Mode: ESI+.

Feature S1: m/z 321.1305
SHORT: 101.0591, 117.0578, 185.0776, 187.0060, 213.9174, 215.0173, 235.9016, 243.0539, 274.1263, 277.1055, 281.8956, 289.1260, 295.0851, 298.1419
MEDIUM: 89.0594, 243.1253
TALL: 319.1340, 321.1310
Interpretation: Tentative composition C12H26KO7+. Another ion of the same compound would help confirm this. Eluted at 2.1 min.

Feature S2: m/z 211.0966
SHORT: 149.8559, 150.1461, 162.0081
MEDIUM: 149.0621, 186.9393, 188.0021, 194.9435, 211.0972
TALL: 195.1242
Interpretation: Tentative composition C9H16NaO4+. Another ion of the same compound would help confirm this. Some main peaks are unassigned, so the spectrum may be mixed. Eluted at 0.8 min.

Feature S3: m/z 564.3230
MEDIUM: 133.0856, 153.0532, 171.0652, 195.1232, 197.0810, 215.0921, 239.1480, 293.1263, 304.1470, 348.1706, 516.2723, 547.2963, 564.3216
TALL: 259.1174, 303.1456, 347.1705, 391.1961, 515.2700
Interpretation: Unassigned. Eluted at 2.5 min.

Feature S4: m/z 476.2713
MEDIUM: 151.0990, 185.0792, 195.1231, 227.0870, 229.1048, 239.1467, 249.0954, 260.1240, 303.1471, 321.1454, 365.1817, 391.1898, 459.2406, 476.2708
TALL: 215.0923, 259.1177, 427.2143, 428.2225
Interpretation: Tentative composition C19H42NO12+. Estimated probability 0.51. Eluted at 2.2 min.
Assigned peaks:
m/z 185.0792 C9H13O4+
m/z 195.1231 C8H19O5+
m/z 215.0923 C10H15O5+
m/z 227.0870 C18H11+
m/z 229.1048 C11H17O5+
m/z 239.1467 C10H23O6+
m/z 249.0954 C10H17O7+
m/z 259.1177 C12H19O6+
m/z 365.1817 C16H29O9+
m/z 427.2143 C18H35O11+ loss of CH7NO
m/z 459.2406 C19H39O12+ loss of NH3
m/z 476.2708 C19H42NO12+ precursor

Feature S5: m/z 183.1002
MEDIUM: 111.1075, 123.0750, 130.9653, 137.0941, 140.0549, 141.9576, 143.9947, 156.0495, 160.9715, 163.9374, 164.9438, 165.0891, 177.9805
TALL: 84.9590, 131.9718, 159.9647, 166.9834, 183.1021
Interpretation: Tentative composition C10H15O3+. A better scan would help confirm this. Some main peaks are unassigned, so the spectrum may be mixed. Eluted at 1.9 min.

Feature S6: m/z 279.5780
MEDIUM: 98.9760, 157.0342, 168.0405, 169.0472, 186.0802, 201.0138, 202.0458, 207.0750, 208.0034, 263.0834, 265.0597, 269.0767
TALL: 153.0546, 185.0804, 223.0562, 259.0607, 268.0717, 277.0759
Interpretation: No annotation. Eluted at 2.3 min.

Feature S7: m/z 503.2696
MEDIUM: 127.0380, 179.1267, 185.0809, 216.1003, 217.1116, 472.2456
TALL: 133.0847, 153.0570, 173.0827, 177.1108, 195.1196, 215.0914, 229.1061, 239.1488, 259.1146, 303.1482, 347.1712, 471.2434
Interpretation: Mass differences fit CH4O to 471.2434. Eluted at 2.3 min.

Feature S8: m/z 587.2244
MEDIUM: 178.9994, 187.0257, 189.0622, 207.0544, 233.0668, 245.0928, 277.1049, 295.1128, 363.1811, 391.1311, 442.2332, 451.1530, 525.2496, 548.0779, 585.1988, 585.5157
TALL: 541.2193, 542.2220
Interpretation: Mass differences fit CH2O2 to 541.2193. Candidate ion formulas, none certain: C29H35N2O11+ 0.29; C26H39N2O11S+ 0.12. Eluted at 2.4 min.

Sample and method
Sample origin: Homo sapiens
Mass spectrometer: maXis
Study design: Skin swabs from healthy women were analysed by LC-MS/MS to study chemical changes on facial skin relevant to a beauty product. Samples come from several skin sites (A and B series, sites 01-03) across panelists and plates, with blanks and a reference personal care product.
Sample metadata: method: C18 reverse phase, ESI positive, maXis; extract: ethanol-water 1:1; clinical group: healthy; material: facial skin swab
Study: Shiseido skin samples
